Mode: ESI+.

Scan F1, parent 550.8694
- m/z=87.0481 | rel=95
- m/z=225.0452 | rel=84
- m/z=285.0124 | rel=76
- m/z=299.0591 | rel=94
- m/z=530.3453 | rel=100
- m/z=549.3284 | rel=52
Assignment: Likely siloxane background ion. tR 520 s.

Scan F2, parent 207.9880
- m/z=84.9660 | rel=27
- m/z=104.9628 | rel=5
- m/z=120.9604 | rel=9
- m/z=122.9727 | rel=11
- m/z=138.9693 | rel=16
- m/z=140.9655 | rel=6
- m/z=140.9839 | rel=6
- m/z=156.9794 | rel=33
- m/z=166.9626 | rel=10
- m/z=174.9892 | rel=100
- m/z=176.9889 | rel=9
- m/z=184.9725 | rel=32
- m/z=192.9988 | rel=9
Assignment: Likely inorganic or metal-containing ion. tR 257 s.

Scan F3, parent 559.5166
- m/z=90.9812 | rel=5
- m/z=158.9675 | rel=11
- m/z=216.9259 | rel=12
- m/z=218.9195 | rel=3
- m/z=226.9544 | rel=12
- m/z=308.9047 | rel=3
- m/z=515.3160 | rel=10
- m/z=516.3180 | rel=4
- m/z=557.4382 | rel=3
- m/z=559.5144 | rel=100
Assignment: Likely inorganic or metal-containing ion. tR 650 s.

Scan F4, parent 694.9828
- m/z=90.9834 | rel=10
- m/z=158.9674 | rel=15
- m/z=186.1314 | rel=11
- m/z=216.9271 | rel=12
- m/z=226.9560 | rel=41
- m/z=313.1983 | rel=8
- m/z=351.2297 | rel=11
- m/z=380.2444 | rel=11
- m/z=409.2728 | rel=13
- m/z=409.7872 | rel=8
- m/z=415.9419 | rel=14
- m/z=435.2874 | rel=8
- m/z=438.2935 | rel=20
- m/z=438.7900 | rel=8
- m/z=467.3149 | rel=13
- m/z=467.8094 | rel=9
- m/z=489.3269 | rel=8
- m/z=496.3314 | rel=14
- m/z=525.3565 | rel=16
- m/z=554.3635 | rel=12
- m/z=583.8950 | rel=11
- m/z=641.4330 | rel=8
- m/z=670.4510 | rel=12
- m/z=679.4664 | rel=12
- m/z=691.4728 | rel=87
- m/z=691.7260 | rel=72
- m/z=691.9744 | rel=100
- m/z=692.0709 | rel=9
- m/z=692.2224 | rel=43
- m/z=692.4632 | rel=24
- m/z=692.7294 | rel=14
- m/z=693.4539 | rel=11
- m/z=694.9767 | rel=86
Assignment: Likely inorganic or metal-containing ion. tR 688 s.

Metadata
Acquired on: impact
Run type: blank
Method: LC-MS C18 positive ESI, maXis Impact
Repository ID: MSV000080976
